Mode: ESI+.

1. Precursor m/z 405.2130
56.0497 / 9 = C3H6N+
61.0107 / 5
70.0651 / 100 = C4H8N+
72.0807 / 15 = C4H10N+
86.0962 / 7 = C5H12N+
104.0527 / 27
115.0865 / 4 = C5H11N2O+
129.1020 / 9 = C6H13N2O+
143.0817 / 2
157.0968 / 3
249.1262 / 11 = C18H17O+
263.1385 / 60 = C14H19N2O3+
What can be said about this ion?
Ion formula probably C20H29N4O5+. This ion alone may not settle the call. (p = 0.73). RT 3.8 min.

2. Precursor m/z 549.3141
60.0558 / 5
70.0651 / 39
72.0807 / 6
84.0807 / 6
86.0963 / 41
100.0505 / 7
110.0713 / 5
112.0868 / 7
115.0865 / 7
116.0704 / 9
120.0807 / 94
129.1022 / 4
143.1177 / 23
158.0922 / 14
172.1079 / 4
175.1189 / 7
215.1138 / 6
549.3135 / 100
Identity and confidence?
Low-mass fragments fit 158.0922 C6H12N3O2+, 143.1177 C7H15N2O+, 120.0807 C8H10N+, 116.0704 C5H10NO2+, 115.0865 C5H11N2O+, 112.0868 C5H10N3+, 100.0505 C3H6N3O+, 86.0963 C5H12N+, 84.0807 C5H10N+, 72.0807 C4H10N+, 70.0651 C4H8N+. Commonly read as 120.0807 (phenylalanine immonium), 86.0963 (leucine or isoleucine immonium), 70.0651 (proline immonium), though other structures fit. Candidate ion formulas, none certain: C24H45N4O10+ (94% of fragment height). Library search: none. RT 3.8 min.

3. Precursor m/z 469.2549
60.0558 / 11
70.0651 / 100 = C4H8N+
71.0490 / 5 = C4H7O+
84.0806 / 4
86.0963 / 39 = C5H12N+
110.0712 / 14 = C5H8N3+
112.0868 / 27 = C5H10N3+
115.0864 / 8 = C5H11N2O+
120.0807 / 38 = C8H10N+
140.0814 / 6 = C6H10N3O+
157.1081 / 7 = C6H13N4O+
175.1188 / 4 = C6H15N4O2+
217.1333 / 4 = C13H17N2O+
259.1553 / 13 = C14H19N4O+
305.1606 / 6 = C15H21N4O3+
322.1857 / 9
452.2281 / 4
469.2548 / 79 = precursor
What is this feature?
[M+H]+ of C24H32N6O4; a weak lead is Arg-Phe-Phe, NC(N)=NCCCC(N)C(=O)NC(Cc1ccccc1)C(=O)NC(Cc1ccccc1)C(=O)O or something close to it. Class: Polypeptides. (p = 0.69). RT 3.9 min.
Candidates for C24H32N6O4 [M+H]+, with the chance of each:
- Arg-Phe-Phe, NC(N)=NCCCC(N)C(=O)NC(Cc1ccccc1)C(=O)NC(Cc1ccccc1)C(=O)O (0.69)
- none of these (0.31)

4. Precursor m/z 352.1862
55.0544 / 5 = C4H7+
60.0445 / 23 = C2H6NO+
70.0653 / 2
72.0807 / 70 = C4H10N+
86.0965 / 7 = C5H12N+
87.0552 / 16 = C3H7N2O+
96.0809 / 2
114.0912 / 19 = C6H12NO+
120.0807 / 28 = C8H10N+
159.1126 / 100 = C7H15N2O2+
166.0861 / 17 = C9H12NO2+
187.1075 / 42 = C8H15N2O3+
What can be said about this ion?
[M+H]+ of C17H25N3O5; a weak lead is Val-Ser-Phe, CC(C)C(N)C(=O)NC(CO)C(=O)NC(Cc1ccccc1)C(=O)O or something close to it. Class: Polypeptides. (p = 0.66). RT 3.9 min.
Candidates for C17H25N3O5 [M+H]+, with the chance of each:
- Val-Ser-Phe, CC(C)C(N)C(=O)NC(CO)C(=O)NC(Cc1ccccc1)C(=O)O (0.66)
- Ser-Val-Phe, CC(C)C(NC(=O)C(N)CO)C(=O)NC(Cc1ccccc1)C(=O)O (0.04)
- none of these (0.30)

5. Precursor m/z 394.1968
55.0545 / 9 = C4H7+
70.0651 / 3
72.0807 / 100 = C4H10N+
84.0443 / 18 = C4H6NO+
84.0808 / 3
86.0962 / 4
102.0549 / 17 = C4H8NO2+
120.0807 / 47 = C8H10N+
166.0859 / 14 = C9H12NO2+
183.1128 / 2
201.1232 / 32 = C9H17N2O3+
229.1180 / 35 = C10H17N2O4+
231.1114 / 5
277.1178 / 9 = C14H17N2O4+
281.1140 / 2
295.1291 / 2
What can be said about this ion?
[M+H]+ of C19H27N3O6; probably Val-Glu-Phe, CC(C)C(N)C(=O)NC(CCC(=O)O)C(=O)NC(Cc1ccccc1)C(=O)O or a near isomer. Class: Carboxylic acids and derivatives. (p = 0.71). RT 3.9 min.
Candidates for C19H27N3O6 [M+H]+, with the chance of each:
- Val-Glu-Phe, CC(C)C(N)C(=O)NC(CCC(=O)O)C(=O)NC(Cc1ccccc1)C(=O)O (0.71)
- none of these (0.29)

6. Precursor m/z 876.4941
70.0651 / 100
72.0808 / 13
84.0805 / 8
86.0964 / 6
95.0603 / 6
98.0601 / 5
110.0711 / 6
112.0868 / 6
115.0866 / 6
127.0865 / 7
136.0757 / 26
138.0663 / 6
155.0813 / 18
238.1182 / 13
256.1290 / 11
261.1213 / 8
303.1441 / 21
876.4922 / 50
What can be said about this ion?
Low-mass fragments fit 155.0813 C7H11N2O2+, 138.0663 C6H8N3O+, 136.0757 C8H10NO+, 127.0865 C6H11N2O+, 115.0866 C5H11N2O+, 112.0868 C5H10N3+, 110.0711 C5H8N3+, 98.0601 C5H8NO+, 95.0603 C5H7N2+, 86.0964 C5H12N+, 84.0805 C5H10N+, 72.0808 C4H10N+, 70.0651 C4H8N+. Commonly read as 136.0757 (tyrosine immonium), 70.0651 (proline immonium), though other structures fit. No confident formula. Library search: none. RT 3.9 min.

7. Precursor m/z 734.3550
60.0446 / 15 = C2H6NO+
70.0651 / 100 = C4H8N+
72.0808 / 22 = C4H10N+
74.0599 / 20 = C3H8NO+
84.0443 / 45 = C4H6NO+
84.0807 / 31 = C5H10N+
86.0963 / 84 = C5H12N+
88.0393 / 15 = C3H6NO2+
102.0550 / 31 = C4H8NO2+
110.0713 / 18 = C5H8N3+
120.0807 / 16 = C8H10N+
129.1022 / 26 = C6H13N2O+
153.0657 / 18 = C7H9N2O2+
171.0765 / 23 = C7H11N2O3+
181.0606 / 23 = C8H9N2O3+
199.0716 / 18
227.0667 / 15
486.1819 / 14
Which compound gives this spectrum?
C30H52N7O14+; most likely C30H51N7O14 as [M+H]+. No structure assigned. Class: Polypeptides. (p = 0.78). RT 3.9 min.

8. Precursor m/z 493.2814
70.0651 / 30 = C4H8N+
72.0807 / 12 = C4H10N+
84.0807 / 17 = C5H10N+
86.0963 / 19 = C5H12N+
91.0654 / 10
98.0963 / 16 = C6H12N+
100.0756 / 12 = C5H10NO+
102.0549 / 7 = C4H8NO2+
112.1120 / 13 = C7H14N+
113.0708 / 9 = C5H9N2O+
119.0491 / 38 = C8H7O+
120.0569 / 33 = C8H8O+•
120.0807 / 10 = C8H10N+
146.0361 / 9 = C9H6O2+•
155.1177 / 29 = C8H15N2O+
251.0700 / 17 = C16H11O3+
265.0854 / 38 = C17H13O3+
493.2805 / 100 = precursor
What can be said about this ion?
C28H37N4O4+; most likely C28H36N4O4 as [M+H]+. No structure assigned. (p = 0.75). RT 3.9 min.
Candidates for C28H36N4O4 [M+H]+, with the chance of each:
- O=C1C2c3cc(ccc3OC2c2ccc(O)cc2)C2CC(O)=NCCCN1CCCCNCCCN2 (0.24)
- O=C1CC2NCCCNCCCCN(CCCN1)C(=O)C=Cc1ccc(O)c(c1)Oc1ccc2cc1 (0.20)
- O=C1CC2NCCCNCCCCN(CCCN1)C(=O)C1c3c(cccc32)OC1c1ccc(O)cc1 (0.06)
- O=C1CC2NCCCCNCCCN(CCCN1)C(=O)C1c3cc2ccc3OC1c1ccc(O)cc1 (0.03)
- none of these (0.47)

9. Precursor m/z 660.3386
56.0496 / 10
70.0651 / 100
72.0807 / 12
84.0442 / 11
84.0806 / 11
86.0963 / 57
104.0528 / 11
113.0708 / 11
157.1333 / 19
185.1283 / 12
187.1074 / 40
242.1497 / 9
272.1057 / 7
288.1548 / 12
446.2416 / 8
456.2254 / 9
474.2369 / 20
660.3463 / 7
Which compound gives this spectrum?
Low-mass fragments fit 157.1333 C8H17N2O+, 113.0708 C5H9N2O+, 86.0963 C5H12N+, 84.0806 C5H10N+, 84.0442 C4H6NO+, 72.0807 C4H10N+, 70.0651 C4H8N+, 56.0496 C3H6N+. Commonly read as 86.0963 (leucine or isoleucine immonium), 70.0651 (proline immonium), though other structures fit. Candidate ion formulas, none certain: C36H46N5O7+ (96% of fragment height). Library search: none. RT 3.9 min.

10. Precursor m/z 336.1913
55.0545 / 5 = C4H7+
56.0498 / 4
70.0650 / 2
72.0807 / 100 = C4H10N+
86.0962 / 2
104.0529 / 2
120.0806 / 24 = C8H10N+
143.1178 / 62 = C7H15N2O+
166.0862 / 14 = C9H12NO2+
171.1127 / 33 = C8H15N2O2+
What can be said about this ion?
C17H26N3O4+; most likely C17H25N3O4 as [M+H]+. No structure assigned. Class: Polypeptides. (p = 0.98). RT 3.9 min.
Candidates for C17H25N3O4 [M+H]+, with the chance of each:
- Ala-Val-Phe, CC(N)C(=O)NC(C(=O)NC(Cc1ccccc1)C(=O)O)C(C)C (0.24)
- Val-Ala-Phe, CC(NC(=O)C(N)C(C)C)C(=O)NC(Cc1ccccc1)C(=O)O (0.22)
- none of these (0.54)

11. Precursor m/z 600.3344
55.0544 / 8 = C4H7+
70.0651 / 77 = C4H8N+
72.0807 / 100 = C4H10N+
84.0444 / 10 = C4H6NO+
84.0807 / 20 = C5H10N+
86.0963 / 69 = C5H12N+
110.0717 / 8 = C5H8N3+
129.1021 / 15 = C6H13N2O+
143.1178 / 10 = C7H15N2O+
157.1336 / 9 = C8H17N2O+
171.1493 / 6 = C9H19N2O+
183.1133 / 10 = C9H15N2O2+
185.1281 / 8 = C9H17N2O2+
217.1178 / 23 = C9H17N2O4+
271.1400 / 7 = C11H19N4O4+
356.2283 / 16
384.2235 / 16
467.2609 / 7 = C21H35N6O6+
Best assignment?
Ion formula probably C26H46N7O9+. This ion alone may not settle the call. (p = 0.77). RT 3.9 min.

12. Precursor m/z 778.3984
70.0651 / 100 = C4H8N+
72.0807 / 7 = C4H10N+
84.0443 / 7 = C4H6NO+
84.0808 / 5 = C5H10N+
86.0963 / 16 = C5H12N+
104.0527 / 4
129.1022 / 4 = C6H13N2O+
136.0756 / 29 = C8H10NO+
173.1283 / 9 = C8H17N2O2+
183.1491 / 39 = C10H19N2O+
187.0711 / 6 = C7H11N2O4+
211.1438 / 18 = C11H19N2O2+
265.1176 / 6 = C13H17N2O4+
293.1129 / 5 = C14H17N2O5+
368.1446 / 6 = C16H22N3O7+
374.2065 / 6 = C20H28N3O4+
503.2498 / 7
578.2811 / 33 = C27H40N5O9+
Annotation?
Ion formula probably C36H56N7O12+. (p = 0.66). RT 3.9 min.

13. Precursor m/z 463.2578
56.0497 / 26 = C3H6N+
61.0107 / 13 = C2H5S+
69.0699 / 10 = C5H9+
70.0651 / 11 = C4H8N+
72.0807 / 15 = C4H10N+
74.0599 / 48 = C3H8NO+
86.0963 / 100 = C5H12N+
104.0527 / 27 = C4H10NS+
118.0861 / 11 = C5H12NO2+
124.1120 / 26 = C8H14N+
160.0789 / 14 = C7H14NOS+
169.1334 / 57 = C9H17N2O+
201.1232 / 16 = C9H17N2O3+
217.1367 / 39 = C10H21N2OS+
219.1336 / 52 = C9H19N2O4+
245.1313 / 21
332.1630 / 11 = C14H26N3O4S+
445.2462 / 14 = C20H37N4O5S+ (H2O lost)
What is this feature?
C20H39N4O6S+; most likely C20H38N4O6S as [M+H]+. No structure assigned. Class: Carboxylic acids and derivatives. (p = 0.88). RT 3.9 min.
Candidates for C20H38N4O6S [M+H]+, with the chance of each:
- CCC(C)C(N)C(=O)NC(CCSC)C(=O)NC(C(=O)NC(C(=O)O)C(C)C)C(C)O (in silico) (0.09)
- CSCCC(NC(=O)C(N)CC(C)C)C(=O)NC(C(=O)NC(C(=O)O)C(C)C)C(C)O (in silico) (0.03)
- none of these (0.88)

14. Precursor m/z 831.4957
60.0446 / 16 = C2H6NO+
70.0651 / 59 = C4H8N+
72.0807 / 16 = C4H10N+
84.0443 / 23 = C4H6NO+
84.0807 / 10 = C5H10N+
86.0963 / 100 = C5H12N+
98.0600 / 9 = C5H8NO+
102.0549 / 40 = C4H8NO2+
116.0706 / 26 = C5H10NO2+
143.0816 / 10 = C6H11N2O2+
161.0928 / 8 = C6H13N2O3+
171.0763 / 56 = C7H11N2O3+
175.1189 / 21 = C6H15N4O2+
189.0866 / 11 = C7H13N2O4+
199.1806 / 11 = C11H23N2O+
300.1188 / 28 = C12H18N3O6+
318.1298 / 11
831.4942 / 64 = precursor
Best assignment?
Ion formula probably C36H67N10O12+. (p = 0.52). RT 4.0 min.

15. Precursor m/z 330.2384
55.0545 / 6 = C4H7+
70.0651 / 4 = C4H8N+
72.0807 / 100 = C4H10N+
86.0963 / 14 = C5H12N+
171.1490 / 32 = C9H19N2O+
185.1648 / 7 = C10H21N2O+
199.1439 / 21 = C10H19N2O2+
213.1593 / 4 = C11H21N2O2+
231.1703 / 4
What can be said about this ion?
C16H32N3O4+; most likely C16H31N3O4 as [M+H]+. No structure assigned. (p = 0.99). RT 4.0 min.
Candidates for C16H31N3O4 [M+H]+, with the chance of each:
- Val-Val-Leu, CC(C)CC(NC(=O)C(NC(=O)C(N)C(C)C)C(C)C)C(=O)O (0.29)
- Val-Val-Ile, CCC(C)C(NC(=O)C(NC(=O)C(N)C(C)C)C(C)C)C(=O)O (0.18)
- none of these (0.53)

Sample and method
Species: Mus musculus
Instrument: Q Exactive
Preparation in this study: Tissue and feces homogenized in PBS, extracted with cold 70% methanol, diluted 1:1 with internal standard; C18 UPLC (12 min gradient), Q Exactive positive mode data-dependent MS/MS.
Material: duodenum
Extract: 70% methanol
Genotype: Baat knockout
Study: BAAT knockout mouse metabolome
